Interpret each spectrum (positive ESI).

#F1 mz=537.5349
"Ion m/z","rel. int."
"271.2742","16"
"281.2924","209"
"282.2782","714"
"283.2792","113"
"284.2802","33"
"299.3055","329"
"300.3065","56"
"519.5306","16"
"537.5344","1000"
Tentatively N-[2-(hexadecanoylamino)ethyl]hexadecanamide, CCCCCCCCCCCCCCCC(=O)NCCNC(=O)CCCCCCCCCCCCCCC or a related isomer (C34H68N2O2, [M+H]+). Class: Fatty Acyls. Confidence 0.68. Retention 14.3 min.
Fragment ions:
281.2924 C18H37N2+
282.2782 C18H36NO+
299.3055 C18H39N2O+
537.5344 precursor
Ranked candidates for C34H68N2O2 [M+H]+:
N-[2-(hexadecanoylamino)ethyl]hexadecanamide, CCCCCCCCCCCCCCCC(=O)NCCNC(=O)CCCCCCCCCCCCCCC (68%)
other (32%)

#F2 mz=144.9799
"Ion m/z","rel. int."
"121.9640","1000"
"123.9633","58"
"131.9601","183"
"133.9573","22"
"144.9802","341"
Likely inorganic or metal-containing ion. A better scan would help confirm this. Confidence 0.53. Retention 14.3 min.

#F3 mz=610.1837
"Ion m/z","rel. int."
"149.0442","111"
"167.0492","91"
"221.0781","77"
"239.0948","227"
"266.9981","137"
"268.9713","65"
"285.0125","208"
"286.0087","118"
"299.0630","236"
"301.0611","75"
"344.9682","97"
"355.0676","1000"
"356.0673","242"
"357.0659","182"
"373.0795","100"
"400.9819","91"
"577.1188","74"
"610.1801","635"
Likely siloxane background ion. A better scan would help confirm this. Confidence 0.93. Retention 14.3 min.

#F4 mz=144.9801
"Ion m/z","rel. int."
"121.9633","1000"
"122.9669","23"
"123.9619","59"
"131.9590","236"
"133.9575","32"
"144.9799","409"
Likely inorganic or metal-containing ion. A better scan would help confirm this. Confidence 0.52. Retention 14.2 min.

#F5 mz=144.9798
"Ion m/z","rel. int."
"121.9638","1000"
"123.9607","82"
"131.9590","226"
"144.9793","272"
Likely inorganic or metal-containing ion. A better scan would help confirm this. Confidence 0.61. Retention 14.4 min.

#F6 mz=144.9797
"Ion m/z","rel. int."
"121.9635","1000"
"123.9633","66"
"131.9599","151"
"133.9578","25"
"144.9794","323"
Likely inorganic or metal-containing ion. A better scan would help confirm this. Confidence 0.73. Retention 14.4 min.

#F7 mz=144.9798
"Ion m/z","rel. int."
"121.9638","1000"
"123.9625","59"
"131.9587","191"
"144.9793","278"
Likely inorganic or metal-containing ion. A better scan would help confirm this. Confidence 0.66. Retention 14.3 min.

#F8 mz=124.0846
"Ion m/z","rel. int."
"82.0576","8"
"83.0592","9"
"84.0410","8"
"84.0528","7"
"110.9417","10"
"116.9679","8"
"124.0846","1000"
The ion is C4H11N3Na+. A better scan would help confirm this. Retention 14.2 min.

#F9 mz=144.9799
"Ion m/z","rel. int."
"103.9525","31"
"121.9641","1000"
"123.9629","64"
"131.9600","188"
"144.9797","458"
Likely inorganic or metal-containing ion. A better scan would help confirm this. Confidence 0.62. Retention 14.1 min.

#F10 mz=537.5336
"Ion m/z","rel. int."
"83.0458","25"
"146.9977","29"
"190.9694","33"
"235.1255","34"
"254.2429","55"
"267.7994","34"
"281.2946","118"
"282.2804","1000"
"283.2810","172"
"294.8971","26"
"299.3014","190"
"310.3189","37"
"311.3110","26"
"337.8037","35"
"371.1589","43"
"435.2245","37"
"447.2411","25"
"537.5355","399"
Tentatively N-[2-(hexadecanoylamino)ethyl]hexadecanamide, CCCCCCCCCCCCCCCC(=O)NCCNC(=O)CCCCCCCCCCCCCCC or a related isomer (C34H68N2O2, [M+H]+). A better scan would help confirm this. Confidence 0.59. Retention 14.2 min.
Fragment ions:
281.2946 C18H37N2+
282.2804 C18H36NO+
537.5355 precursor
Ranked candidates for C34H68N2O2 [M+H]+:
N-[2-(hexadecanoylamino)ethyl]hexadecanamide, CCCCCCCCCCCCCCCC(=O)NCCNC(=O)CCCCCCCCCCCCCCC (59%)
other (41%)

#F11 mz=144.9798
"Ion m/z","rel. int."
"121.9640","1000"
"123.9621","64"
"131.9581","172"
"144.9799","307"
Likely inorganic or metal-containing ion. A better scan would help confirm this. Confidence 0.73. Retention 14.4 min.

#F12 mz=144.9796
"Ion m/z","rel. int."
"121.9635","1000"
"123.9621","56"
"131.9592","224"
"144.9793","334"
Likely inorganic or metal-containing ion. A better scan would help confirm this. Confidence 0.70. Retention 14.4 min.

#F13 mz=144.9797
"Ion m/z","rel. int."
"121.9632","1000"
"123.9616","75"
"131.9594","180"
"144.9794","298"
Likely inorganic or metal-containing ion. A better scan would help confirm this. Confidence 0.75. Retention 14.4 min.

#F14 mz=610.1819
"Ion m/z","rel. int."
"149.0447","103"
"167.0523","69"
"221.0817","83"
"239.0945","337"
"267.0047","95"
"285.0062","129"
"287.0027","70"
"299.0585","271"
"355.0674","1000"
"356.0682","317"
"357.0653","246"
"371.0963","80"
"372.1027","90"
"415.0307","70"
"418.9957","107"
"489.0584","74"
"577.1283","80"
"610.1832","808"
Likely siloxane background ion. A better scan would help confirm this. Confidence 0.93. Retention 14.4 min.

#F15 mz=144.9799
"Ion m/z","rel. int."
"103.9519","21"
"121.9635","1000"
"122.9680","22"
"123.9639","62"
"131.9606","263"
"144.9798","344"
Likely inorganic or metal-containing ion. A better scan would help confirm this. Confidence 0.61. Retention 14.1 min.

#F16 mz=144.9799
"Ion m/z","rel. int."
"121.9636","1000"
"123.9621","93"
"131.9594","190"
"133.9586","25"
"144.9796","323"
Likely inorganic or metal-containing ion. A better scan would help confirm this. Confidence 0.60. Retention 14.3 min.

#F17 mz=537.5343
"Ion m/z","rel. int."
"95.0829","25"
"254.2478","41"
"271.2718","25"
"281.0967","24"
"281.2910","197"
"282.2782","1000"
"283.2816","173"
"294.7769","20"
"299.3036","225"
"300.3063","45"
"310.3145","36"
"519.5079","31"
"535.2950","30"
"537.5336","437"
Tentatively N-[2-(hexadecanoylamino)ethyl]hexadecanamide, CCCCCCCCCCCCCCCC(=O)NCCNC(=O)CCCCCCCCCCCCCCC or a related isomer (C34H68N2O2, [M+H]+). A better scan would help confirm this. Confidence 0.59. Retention 14.2 min.
Fragment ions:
254.2478 C16H32NO+
282.2782 C18H36NO+
299.3036 C18H39N2O+
537.5336 precursor
Ranked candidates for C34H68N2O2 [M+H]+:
N-[2-(hexadecanoylamino)ethyl]hexadecanamide, CCCCCCCCCCCCCCCC(=O)NCCNC(=O)CCCCCCCCCCCCCCC (59%)
other (41%)

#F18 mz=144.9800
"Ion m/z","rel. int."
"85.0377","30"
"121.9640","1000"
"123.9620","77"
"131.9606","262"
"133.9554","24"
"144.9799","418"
Likely inorganic or metal-containing ion. Confidence 0.80. Retention 14.2 min.

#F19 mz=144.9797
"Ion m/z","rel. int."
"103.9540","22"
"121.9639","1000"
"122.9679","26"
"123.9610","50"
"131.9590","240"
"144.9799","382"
Likely inorganic or metal-containing ion. A better scan would help confirm this. Confidence 0.63. Retention 14.2 min.

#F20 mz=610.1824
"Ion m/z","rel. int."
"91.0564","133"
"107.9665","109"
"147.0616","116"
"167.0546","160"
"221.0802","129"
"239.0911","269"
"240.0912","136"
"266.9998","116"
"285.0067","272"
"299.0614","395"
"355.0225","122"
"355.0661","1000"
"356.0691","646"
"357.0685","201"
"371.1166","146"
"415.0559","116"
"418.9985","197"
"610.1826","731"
Likely siloxane background ion. A better scan would help confirm this. Confidence 0.93. Retention 14.4 min.

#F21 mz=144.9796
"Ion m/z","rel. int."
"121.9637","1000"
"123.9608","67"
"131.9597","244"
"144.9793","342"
Likely inorganic or metal-containing ion. A better scan would help confirm this. Confidence 0.71. Retention 14.4 min.

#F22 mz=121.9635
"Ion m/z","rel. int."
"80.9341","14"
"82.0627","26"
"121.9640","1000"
Likely inorganic or metal-containing ion. A better scan would help confirm this. Confidence 0.76. Retention 14.4 min.

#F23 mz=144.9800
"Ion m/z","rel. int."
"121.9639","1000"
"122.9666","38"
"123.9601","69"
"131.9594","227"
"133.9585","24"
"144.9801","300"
Likely inorganic or metal-containing ion. A better scan would help confirm this. Confidence 0.60. Retention 14.2 min.

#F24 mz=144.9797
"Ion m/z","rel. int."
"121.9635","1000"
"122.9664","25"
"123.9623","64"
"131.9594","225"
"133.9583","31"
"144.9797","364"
Likely inorganic or metal-containing ion. A better scan would help confirm this. Confidence 0.67. Retention 14.1 min.

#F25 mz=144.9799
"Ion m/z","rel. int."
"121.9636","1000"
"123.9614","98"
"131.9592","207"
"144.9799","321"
Likely inorganic or metal-containing ion. A better scan would help confirm this. Confidence 0.64. Retention 14.1 min.

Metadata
Species: Citrus sinensis
Instrument: maXis 4G
Run details: material: leaf; strain: Valencia orange; extract: ethanol
Data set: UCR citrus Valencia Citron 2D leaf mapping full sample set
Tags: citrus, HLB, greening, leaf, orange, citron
